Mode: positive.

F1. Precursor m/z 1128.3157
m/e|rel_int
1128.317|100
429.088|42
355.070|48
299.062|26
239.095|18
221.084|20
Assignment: Reads as siloxane background ion. Estimated probability 0.95.

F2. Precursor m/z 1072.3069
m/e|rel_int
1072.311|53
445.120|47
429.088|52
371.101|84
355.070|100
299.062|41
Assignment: Reads as siloxane background ion. Estimated probability 0.95.

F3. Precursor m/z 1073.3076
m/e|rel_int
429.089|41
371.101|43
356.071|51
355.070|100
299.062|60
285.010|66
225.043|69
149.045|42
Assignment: Reads as siloxane background ion. Estimated probability 0.95.

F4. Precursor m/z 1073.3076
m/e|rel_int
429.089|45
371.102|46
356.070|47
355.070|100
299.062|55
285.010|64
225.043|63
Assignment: Reads as siloxane background ion. Estimated probability 0.95.

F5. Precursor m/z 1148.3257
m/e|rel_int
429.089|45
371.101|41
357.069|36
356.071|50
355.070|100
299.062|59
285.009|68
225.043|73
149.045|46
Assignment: Reads as siloxane background ion. Estimated probability 0.95.

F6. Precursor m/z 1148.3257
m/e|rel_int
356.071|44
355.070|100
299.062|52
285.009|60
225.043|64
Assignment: Reads as siloxane background ion. Estimated probability 0.95.

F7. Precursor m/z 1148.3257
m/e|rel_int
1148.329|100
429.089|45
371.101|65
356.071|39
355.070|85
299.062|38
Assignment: Reads as siloxane background ion. A better scan would help confirm this. Estimated probability 0.93.

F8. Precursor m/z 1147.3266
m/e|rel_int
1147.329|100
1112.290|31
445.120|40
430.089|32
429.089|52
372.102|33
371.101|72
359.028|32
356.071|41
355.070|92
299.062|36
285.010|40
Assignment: Reads as siloxane background ion. Estimated probability 0.95.

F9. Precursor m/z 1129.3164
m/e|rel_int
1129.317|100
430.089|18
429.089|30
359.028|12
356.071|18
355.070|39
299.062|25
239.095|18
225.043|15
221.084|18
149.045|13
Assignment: Reads as siloxane background ion. Estimated probability 0.95.

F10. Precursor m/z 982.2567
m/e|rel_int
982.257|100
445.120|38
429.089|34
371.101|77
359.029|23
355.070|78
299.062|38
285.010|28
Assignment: Reads as siloxane background ion. Estimated probability 0.95.

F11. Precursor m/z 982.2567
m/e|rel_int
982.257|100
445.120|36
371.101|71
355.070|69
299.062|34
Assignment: Reads as siloxane background ion. A better scan would help confirm this. Estimated probability 0.93.

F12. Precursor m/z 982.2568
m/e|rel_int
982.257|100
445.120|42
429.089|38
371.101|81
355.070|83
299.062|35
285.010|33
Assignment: Reads as siloxane background ion. Estimated probability 0.95.

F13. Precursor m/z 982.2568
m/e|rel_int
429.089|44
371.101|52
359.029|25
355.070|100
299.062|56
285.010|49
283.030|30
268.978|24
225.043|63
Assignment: Reads as siloxane background ion. Estimated probability 0.95.

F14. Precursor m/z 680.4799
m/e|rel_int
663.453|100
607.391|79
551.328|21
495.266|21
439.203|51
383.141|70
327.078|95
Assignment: Losses from the precursor: NH3 to 663.453. Assigned ions: 663.453 C42H64O4P+, 327.078 C18H16O4P+. Ion formula probably C42H67NO4P+. Estimated probability 0.50.
Candidates for C42H63O4P [M+NH4]+, with the chance of each: Tris(2,4-di-tert-butylphenyl)phosphate, CC(C)(C)c1ccc(OP(=O)(Oc2ccc(C(C)(C)C)cc2C(C)(C)C)Oc2ccc(C(C)(C)C)cc2C(C)(C)C)c(C(C)(C)C)c1, p=0.19 | tris[4-(2,4,4-trimethylpentan-2-yl)phenyl] phosphate, CC(C)(C)CC(C)(C)c1ccc(OP(=O)(Oc2ccc(C(C)(C)CC(C)(C)C)cc2)Oc2ccc(C(C)(C)CC(C)(C)C)cc2)cc1, p=0.04 | tris(3,5-ditert-butylphenyl) phosphate, CC(C)(C)c1cc(OP(=O)(Oc2cc(C(C)(C)C)cc(C(C)(C)C)c2)Oc2cc(C(C)(C)C)cc(C(C)(C)C)c2)cc(C(C)(C)C)c1, p=0.03 | not listed, p=0.74

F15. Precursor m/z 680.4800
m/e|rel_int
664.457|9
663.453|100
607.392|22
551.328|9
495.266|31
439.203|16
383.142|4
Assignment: Losses from the precursor: NH3 to 663.453. Peaks explained: 663.453 C42H64O4P+, 495.266 C30H40O4P+. Likely Tris(2,4-di-tert-butylphenyl)phosphate, CC(C)(C)c1ccc(OP(=O)(Oc2ccc(C(C)(C)C)cc2C(C)(C)C)Oc2ccc(C(C)(C)C)cc2C(C)(C)C)c(C(C)(C)C)c1 (C42H63O4P, [M+NH4]+). Likely class: Organic phosphoric acids and derivatives. Estimated probability 0.73.
Candidates for C42H63O4P [M+NH4]+, with the chance of each: Tris(2,4-di-tert-butylphenyl)phosphate, CC(C)(C)c1ccc(OP(=O)(Oc2ccc(C(C)(C)C)cc2C(C)(C)C)Oc2ccc(C(C)(C)C)cc2C(C)(C)C)c(C(C)(C)C)c1, p=0.73 | tris(3,5-ditert-butylphenyl) phosphate, CC(C)(C)c1cc(OP(=O)(Oc2cc(C(C)(C)C)cc(C(C)(C)C)c2)Oc2cc(C(C)(C)C)cc(C(C)(C)C)c2)cc(C(C)(C)C)c1, p=0.04 | not listed, p=0.23
